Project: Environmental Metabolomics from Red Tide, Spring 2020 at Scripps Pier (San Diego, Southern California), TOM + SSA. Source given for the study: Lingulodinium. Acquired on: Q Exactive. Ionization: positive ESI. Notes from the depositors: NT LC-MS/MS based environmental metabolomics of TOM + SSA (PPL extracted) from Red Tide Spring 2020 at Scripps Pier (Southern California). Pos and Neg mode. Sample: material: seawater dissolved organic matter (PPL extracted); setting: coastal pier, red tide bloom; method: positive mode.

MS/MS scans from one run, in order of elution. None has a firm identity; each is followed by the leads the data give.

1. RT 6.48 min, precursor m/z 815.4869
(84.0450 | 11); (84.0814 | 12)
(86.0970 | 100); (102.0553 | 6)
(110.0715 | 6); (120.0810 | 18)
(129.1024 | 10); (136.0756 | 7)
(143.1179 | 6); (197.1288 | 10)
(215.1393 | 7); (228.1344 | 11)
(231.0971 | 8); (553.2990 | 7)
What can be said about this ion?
By mass alone: 143.1179 C7H15N2O+, 136.0756 C8H10NO+, 110.0715 C5H8N3+, 102.0553 C4H8NO2+, 86.0970 C5H12N+, 84.0814 C5H10N+, 84.0450 C4H6NO+. Commonly read as 86.0970 (leucine or isoleucine immonium), though other structures fit.

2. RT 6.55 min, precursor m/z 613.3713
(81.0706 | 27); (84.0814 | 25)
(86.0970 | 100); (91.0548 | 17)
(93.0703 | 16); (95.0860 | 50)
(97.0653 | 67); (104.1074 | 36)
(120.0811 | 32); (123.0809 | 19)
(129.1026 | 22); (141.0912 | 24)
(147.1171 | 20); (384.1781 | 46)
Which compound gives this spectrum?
By mass alone: 147.1171 C11H15+, 141.0912 C8H13O2+, 123.0809 C8H11O+, 104.1074 C5H14NO+, 97.0653 C6H9O+, 95.0860 C7H11+, 93.0703 C7H9+, 91.0548 C7H7+, 86.0970 C5H12N+, 84.0814 C5H10N+, 81.0706 C6H9+. Commonly read as 104.1074 (choline), 91.0548 (benzyl or tropylium), 86.0970 (leucine or isoleucine immonium), though other structures fit.

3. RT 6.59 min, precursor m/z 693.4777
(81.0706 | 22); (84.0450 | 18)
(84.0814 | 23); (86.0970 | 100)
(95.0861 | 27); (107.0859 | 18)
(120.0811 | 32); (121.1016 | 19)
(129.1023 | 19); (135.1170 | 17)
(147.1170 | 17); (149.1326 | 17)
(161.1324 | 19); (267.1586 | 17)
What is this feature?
By mass alone: 161.1324 C12H17+, 149.1326 C11H17+, 147.1170 C11H15+, 135.1170 C10H15+, 121.1016 C9H13+, 107.0859 C8H11+, 95.0861 C7H11+, 86.0970 C5H12N+, 84.0814 C5H10N+, 84.0450 C4H6NO+, 81.0706 C6H9+. Commonly read as 86.0970 (leucine or isoleucine immonium), 84.0814 (lysine or pipecolate immonium), 84.0450 (glutamate or glutamine fragment), though other structures fit.

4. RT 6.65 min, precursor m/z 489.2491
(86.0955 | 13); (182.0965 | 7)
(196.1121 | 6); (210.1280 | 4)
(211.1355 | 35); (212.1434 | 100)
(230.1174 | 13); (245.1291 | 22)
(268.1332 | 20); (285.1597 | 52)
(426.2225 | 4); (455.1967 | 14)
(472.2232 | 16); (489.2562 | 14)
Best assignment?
Precursor loses NH3 to 472.2232. Ranked ion formulas (unconfirmed): C28H33N4O4+ (score 0.77, explains 87%). If C28H33N4O4+: fragment formulas: 472.2232 C28H30N3O4+, 285.1597 C17H21N2O2+, 268.1332 C17H18NO2+, 245.1291 C14H17N2O2+, 230.1174 C14H16NO2+, 212.1434 C15H18N+, 196.1121 C14H14N+, 182.0965 C13H12N+, 86.0955 C5H12N+.

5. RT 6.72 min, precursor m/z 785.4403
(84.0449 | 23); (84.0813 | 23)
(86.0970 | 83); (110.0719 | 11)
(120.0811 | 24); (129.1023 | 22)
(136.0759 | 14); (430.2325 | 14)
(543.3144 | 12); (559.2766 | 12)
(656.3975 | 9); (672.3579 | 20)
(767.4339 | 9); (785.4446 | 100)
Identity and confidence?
Likely formula C38H62N6O10 ([M+Na]+, ion C38H62N6NaO10+). Class: Carboxylic acids and derivatives. This ion alone may not settle the call.
Annotated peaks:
  84.0449 = C4H6NO+
  84.0813 = C5H10N+
  86.0970 = C5H12N+
  110.0719 = C5H8N3+
  136.0759 = C8H10NO+
  672.3579 = C32H51N5NaO9+
  767.4339 = C38H60N6NaO9+
  785.4446 = C38H62N6NaO10+ precursor

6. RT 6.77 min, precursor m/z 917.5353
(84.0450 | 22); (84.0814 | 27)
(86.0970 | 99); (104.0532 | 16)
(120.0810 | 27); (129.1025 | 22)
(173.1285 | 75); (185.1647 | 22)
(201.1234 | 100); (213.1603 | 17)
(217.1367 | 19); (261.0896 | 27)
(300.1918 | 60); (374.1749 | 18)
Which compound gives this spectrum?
By mass alone: 173.1285 C8H17N2O2+, 86.0970 C5H12N+, 84.0814 C5H10N+, 84.0450 C4H6NO+. Commonly read as 86.0970 (leucine or isoleucine immonium), 84.0814 (lysine or pipecolate immonium), 84.0450 (glutamate or glutamine fragment), though other structures fit.

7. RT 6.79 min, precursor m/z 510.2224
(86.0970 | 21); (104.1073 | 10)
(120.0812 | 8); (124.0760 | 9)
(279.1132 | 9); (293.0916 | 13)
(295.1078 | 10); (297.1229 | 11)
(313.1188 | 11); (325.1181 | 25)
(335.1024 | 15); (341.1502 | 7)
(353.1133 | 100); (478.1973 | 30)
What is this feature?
Precursor loses CH4O to 478.1973. By mass alone: 124.0760 C7H10NO+, 104.1073 C5H14NO+, 86.0970 C5H12N+. Commonly read as 86.0970 (leucine or isoleucine immonium), though other structures fit. Ranked ion formulas (unconfirmed): C27H32N3O7+ (score 0.20, explains 100%).

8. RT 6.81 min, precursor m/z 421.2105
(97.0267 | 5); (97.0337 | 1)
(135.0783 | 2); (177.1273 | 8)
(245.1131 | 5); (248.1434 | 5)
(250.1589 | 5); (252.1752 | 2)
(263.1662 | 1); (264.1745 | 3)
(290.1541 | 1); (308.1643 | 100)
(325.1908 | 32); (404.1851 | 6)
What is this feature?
Ranked ion formulas (unconfirmed): C17H33N4O6S+ (score 0.39, explains 89%).

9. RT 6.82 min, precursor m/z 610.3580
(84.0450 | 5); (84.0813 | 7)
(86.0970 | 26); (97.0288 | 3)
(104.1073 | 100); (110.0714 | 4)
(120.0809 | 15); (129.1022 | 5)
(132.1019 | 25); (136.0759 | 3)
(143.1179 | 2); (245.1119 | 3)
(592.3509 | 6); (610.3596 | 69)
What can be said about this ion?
By mass alone: 132.1019 C6H14NO2+, 104.1073 C5H14NO+, 86.0970 C5H12N+, 84.0813 C5H10N+, 84.0450 C4H6NO+. Commonly read as 104.1073 (choline), 86.0970 (leucine or isoleucine immonium), though other structures fit.

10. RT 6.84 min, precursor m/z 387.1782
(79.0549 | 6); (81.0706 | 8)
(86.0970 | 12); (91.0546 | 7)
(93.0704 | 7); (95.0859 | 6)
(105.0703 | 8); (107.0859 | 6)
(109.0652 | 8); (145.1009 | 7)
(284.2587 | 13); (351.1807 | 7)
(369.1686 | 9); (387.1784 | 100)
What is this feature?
Precursor loses H2O to 369.1686. By mass alone: 145.1009 C11H13+, 109.0652 C7H9O+, 107.0859 C8H11+, 105.0703 C8H9+, 95.0859 C7H11+, 93.0704 C7H9+, 91.0546 C7H7+, 86.0970 C5H12N+, 81.0706 C6H9+. Commonly read as 91.0546 (benzyl or tropylium), 86.0970 (leucine or isoleucine immonium), though other structures fit.

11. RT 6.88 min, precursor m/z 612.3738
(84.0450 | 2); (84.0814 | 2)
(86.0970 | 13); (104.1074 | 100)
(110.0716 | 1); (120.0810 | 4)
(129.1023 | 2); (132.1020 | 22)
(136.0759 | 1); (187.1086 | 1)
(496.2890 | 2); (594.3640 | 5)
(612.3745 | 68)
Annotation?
By mass alone: 132.1020 C6H14NO2+, 104.1074 C5H14NO+, 86.0970 C5H12N+. Commonly read as 104.1074 (choline), though other structures fit.

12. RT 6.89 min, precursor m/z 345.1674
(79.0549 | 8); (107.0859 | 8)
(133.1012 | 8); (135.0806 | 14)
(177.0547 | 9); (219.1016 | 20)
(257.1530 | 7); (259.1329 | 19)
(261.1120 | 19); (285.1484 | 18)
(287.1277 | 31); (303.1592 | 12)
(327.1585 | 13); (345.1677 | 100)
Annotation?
Precursor loses H2O to 327.1585. By mass alone: 135.0806 C9H11O+, 133.1012 C10H13+, 107.0859 C8H11+, 79.0549 C6H7+. Ranked ion formulas (unconfirmed): C18H26NaO5+ (score 0.16, explains 91%).

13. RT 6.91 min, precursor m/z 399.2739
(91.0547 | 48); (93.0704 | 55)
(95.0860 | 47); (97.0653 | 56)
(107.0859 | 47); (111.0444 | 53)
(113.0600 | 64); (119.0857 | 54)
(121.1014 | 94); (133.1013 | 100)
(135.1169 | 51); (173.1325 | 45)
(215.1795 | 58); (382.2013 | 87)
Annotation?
Likely formula C22H38O6 ([M+H]+, ion C22H39O6+).
Annotated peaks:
  91.0547 = C7H7+
  93.0704 = C7H9+
  95.0860 = C7H11+
  97.0653 = C6H9O+
  107.0859 = C8H11+
  111.0444 = C6H7O2+
  113.0600 = C6H9O2+
  119.0857 = C9H11+
  121.1014 = C9H13+
  133.1013 = C10H13+
  135.1169 = C10H15+
  173.1325 = C13H17+
  215.1795 = C16H23+

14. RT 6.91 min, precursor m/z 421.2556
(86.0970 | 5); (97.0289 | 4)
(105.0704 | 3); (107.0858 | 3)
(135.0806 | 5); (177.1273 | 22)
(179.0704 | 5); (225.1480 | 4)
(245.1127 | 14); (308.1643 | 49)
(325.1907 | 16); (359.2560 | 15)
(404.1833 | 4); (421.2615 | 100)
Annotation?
By mass alone: 135.0806 C9H11O+, 107.0858 C8H11+, 105.0704 C8H9+, 97.0289 C5H5O2+, 86.0970 C5H12N+.

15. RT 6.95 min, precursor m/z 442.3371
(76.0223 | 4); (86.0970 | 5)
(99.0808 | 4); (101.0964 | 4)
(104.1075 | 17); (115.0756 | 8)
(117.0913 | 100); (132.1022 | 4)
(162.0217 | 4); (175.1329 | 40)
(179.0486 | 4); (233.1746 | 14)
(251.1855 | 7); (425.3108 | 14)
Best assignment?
[M+NH4]+ of C21H44O8, probably PPG (7), CC(O)COC(C)COC(C)COC(C)COC(C)COC(C)COC(C)CO. Class: Organooxygen compounds.
Annotated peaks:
  99.0808 = C6H11O+
  115.0756 = C6H11O2+
  117.0913 = C6H13O2+
  175.1329 = C9H19O3+
  233.1746 = C12H25O4+
  251.1855 = C12H27O5+
  425.3108 = C21H45O8+
Candidates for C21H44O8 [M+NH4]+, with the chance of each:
  PPG (7), CC(O)COC(C)COC(C)COC(C)COC(C)COC(C)COC(C)CO, p=73%
  CC(O)COCC(C)OCC(C)OCC(C)OCC(C)OCC(C)OCC(C)O, p=4%
  none of these, p=23%

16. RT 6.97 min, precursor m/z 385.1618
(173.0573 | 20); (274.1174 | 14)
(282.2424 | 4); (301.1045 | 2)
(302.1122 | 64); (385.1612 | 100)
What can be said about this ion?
Best ion formula, uncertain: C20H26NaO6+.
Annotated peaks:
  173.0573 = C9H10NaO2+
  274.1174 = C14H19NaO4+•
  302.1122 = C15H19NaO5+•
  385.1612 = C20H26NaO6+ precursor

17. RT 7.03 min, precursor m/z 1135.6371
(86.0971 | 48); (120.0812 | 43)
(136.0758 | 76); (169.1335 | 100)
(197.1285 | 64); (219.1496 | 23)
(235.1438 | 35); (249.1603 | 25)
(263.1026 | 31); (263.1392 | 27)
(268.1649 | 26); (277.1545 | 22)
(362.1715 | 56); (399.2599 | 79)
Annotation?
By mass alone: 169.1335 C9H17N2O+, 136.0758 C8H10NO+, 86.0971 C5H12N+. Commonly read as 136.0758 (tyrosine immonium), 86.0971 (leucine or isoleucine immonium), though other structures fit.

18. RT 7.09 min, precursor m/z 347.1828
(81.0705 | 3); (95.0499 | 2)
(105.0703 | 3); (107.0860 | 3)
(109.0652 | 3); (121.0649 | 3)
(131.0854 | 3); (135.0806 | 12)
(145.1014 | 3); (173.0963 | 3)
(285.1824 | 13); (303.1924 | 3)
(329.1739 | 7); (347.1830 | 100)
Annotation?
Precursor loses H2O to 329.1739, CO2 to 303.1924. By mass alone: 145.1014 C11H13+, 135.0806 C9H11O+, 131.0854 C10H11+, 121.0649 C8H9O+, 109.0652 C7H9O+, 107.0860 C8H11+, 105.0703 C8H9+, 81.0705 C6H9+.

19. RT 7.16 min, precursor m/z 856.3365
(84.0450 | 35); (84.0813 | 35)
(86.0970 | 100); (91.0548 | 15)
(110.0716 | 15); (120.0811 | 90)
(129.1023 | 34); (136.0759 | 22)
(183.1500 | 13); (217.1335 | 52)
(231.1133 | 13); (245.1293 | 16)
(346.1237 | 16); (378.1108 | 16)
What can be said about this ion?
By mass alone: 136.0759 C8H10NO+, 110.0716 C5H8N3+, 91.0548 C7H7+, 86.0970 C5H12N+, 84.0813 C5H10N+, 84.0450 C4H6NO+. Commonly read as 136.0759 (tyrosine immonium), 91.0548 (benzyl or tropylium), 86.0970 (leucine or isoleucine immonium), though other structures fit.

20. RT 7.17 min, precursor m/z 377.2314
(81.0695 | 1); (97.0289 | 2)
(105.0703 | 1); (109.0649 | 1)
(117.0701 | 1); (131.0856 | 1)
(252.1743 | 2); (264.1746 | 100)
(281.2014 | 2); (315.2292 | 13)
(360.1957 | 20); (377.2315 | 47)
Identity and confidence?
Best ion formula, uncertain: C22H33O5+. A better scan would help confirm this.

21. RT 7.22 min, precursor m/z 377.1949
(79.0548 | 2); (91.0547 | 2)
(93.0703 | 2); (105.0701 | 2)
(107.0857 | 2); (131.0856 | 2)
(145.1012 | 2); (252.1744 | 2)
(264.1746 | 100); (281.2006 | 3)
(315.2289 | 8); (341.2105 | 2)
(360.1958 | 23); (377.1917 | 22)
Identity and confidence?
Best ion formula, uncertain: C21H29O6+. A better scan would help confirm this.

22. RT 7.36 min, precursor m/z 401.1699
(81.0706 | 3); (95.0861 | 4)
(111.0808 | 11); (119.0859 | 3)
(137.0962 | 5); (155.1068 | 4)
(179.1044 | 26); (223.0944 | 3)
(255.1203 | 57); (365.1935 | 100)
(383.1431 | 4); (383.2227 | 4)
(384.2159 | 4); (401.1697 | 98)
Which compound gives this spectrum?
Precursor loses HCl to 365.1935. By mass alone: 111.0808 C7H11O+.

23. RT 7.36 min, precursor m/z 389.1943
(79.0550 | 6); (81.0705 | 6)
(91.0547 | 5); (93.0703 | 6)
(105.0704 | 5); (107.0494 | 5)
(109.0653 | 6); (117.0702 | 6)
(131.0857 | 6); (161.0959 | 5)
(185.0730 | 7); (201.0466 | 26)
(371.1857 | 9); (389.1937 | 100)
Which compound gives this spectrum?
By mass alone: 131.0857 C10H11+, 117.0702 C9H9+, 109.0653 C7H9O+, 107.0494 C7H7O+, 105.0704 C8H9+, 93.0703 C7H9+, 91.0547 C7H7+, 81.0705 C6H9+. Commonly read as 91.0547 (benzyl or tropylium), though other structures fit.

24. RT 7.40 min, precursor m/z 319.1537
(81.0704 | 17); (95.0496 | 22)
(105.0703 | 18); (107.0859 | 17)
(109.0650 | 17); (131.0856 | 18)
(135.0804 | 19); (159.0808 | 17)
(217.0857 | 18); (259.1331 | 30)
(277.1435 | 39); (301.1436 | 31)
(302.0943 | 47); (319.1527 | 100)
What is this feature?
The ion is C18H23O5+.
Annotated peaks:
  81.0704 = C6H9+
  95.0496 = C6H7O+
  105.0703 = C8H9+
  107.0859 = C8H11+
  109.0650 = C7H9O+
  131.0856 = C10H11+
  135.0804 = C9H11O+
  159.0808 = C11H11O+
  217.0857 = C13H13O3+
  259.1331 = C16H19O3+
  277.1435 = C16H21O4+
  301.1436 = C18H21O4+
  319.1527 = C18H23O5+ precursor
Candidates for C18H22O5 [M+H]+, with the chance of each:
  Laurycolactone A, CC1=CC(=O)C2(C)C1CC(=O)C1(C)C3C(=O)OC(C3C)C(O)C21, p=12%
  3-hydroxy-5,17-dioxo-4,5-secoestra-2,10-diene-3-oic acid, CC12CCC3C(=CC=C(O)C(=O)O)C(=O)CCC3C1CCC2=O, p=3%
  none of these, p=85%

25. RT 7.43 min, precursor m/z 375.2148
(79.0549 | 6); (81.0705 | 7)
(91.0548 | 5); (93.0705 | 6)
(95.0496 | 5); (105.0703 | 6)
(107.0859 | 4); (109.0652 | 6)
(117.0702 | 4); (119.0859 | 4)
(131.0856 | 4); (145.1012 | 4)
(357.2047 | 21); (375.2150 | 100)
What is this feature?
Best ion formula, uncertain: C22H31O5+. A better scan would help confirm this.
Annotated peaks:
  79.0549 = C6H7+
  81.0705 = C6H9+
  91.0548 = C7H7+
  93.0705 = C7H9+
  95.0496 = C6H7O+
  105.0703 = C8H9+
  107.0859 = C8H11+
  109.0652 = C7H9O+
  117.0702 = C9H9+
  119.0859 = C9H11+
  131.0856 = C10H11+
  145.1012 = C11H13+
  375.2150 = C22H31O5+ precursor

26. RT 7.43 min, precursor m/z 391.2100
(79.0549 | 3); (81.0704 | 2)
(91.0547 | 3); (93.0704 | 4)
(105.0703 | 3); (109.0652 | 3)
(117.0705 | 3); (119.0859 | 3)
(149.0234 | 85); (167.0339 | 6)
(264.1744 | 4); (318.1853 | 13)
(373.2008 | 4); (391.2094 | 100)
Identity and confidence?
Ranked ion formulas (unconfirmed): C22H31O6+ (score 0.67, explains 84%). If C22H31O6+: fragments: 373.2008 C22H29O5+, 167.0339 C8H7O4+, 149.0234 C8H5O3+, 93.0704 C7H9+, 91.0547 C7H7+. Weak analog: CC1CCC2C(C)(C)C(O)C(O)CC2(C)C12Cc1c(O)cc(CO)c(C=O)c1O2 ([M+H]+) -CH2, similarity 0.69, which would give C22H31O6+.

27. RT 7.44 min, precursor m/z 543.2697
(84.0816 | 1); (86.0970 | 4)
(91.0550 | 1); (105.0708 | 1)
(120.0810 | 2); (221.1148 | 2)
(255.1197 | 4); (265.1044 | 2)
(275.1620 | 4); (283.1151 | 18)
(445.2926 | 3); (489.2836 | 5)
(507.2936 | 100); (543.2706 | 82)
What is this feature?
Best ion formula, uncertain: C26H45ClNaO8+.
Annotated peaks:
  283.1151 = C12H20NaO6+
  507.2936 = C26H44NaO8+
  543.2706 = C26H45ClNaO8+ precursor

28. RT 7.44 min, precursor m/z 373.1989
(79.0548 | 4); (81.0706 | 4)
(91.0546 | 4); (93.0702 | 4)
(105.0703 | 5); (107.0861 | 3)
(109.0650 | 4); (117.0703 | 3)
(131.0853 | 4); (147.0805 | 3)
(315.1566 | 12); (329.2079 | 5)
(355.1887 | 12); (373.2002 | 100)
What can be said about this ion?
Precursor loses H2O to 355.1887. By mass alone: 131.0853 C10H11+, 117.0703 C9H9+, 109.0650 C7H9O+, 107.0861 C8H11+, 105.0703 C8H9+, 93.0702 C7H9+, 91.0546 C7H7+, 81.0706 C6H9+, 79.0548 C6H7+. Commonly read as 91.0546 (benzyl or tropylium), though other structures fit.

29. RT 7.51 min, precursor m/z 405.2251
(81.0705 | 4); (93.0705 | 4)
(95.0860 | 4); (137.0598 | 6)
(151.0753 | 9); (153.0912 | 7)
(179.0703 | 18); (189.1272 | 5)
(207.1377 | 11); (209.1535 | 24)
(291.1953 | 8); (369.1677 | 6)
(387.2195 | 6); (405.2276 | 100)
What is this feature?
By mass alone: 95.0860 C7H11+, 93.0705 C7H9+, 81.0705 C6H9+.
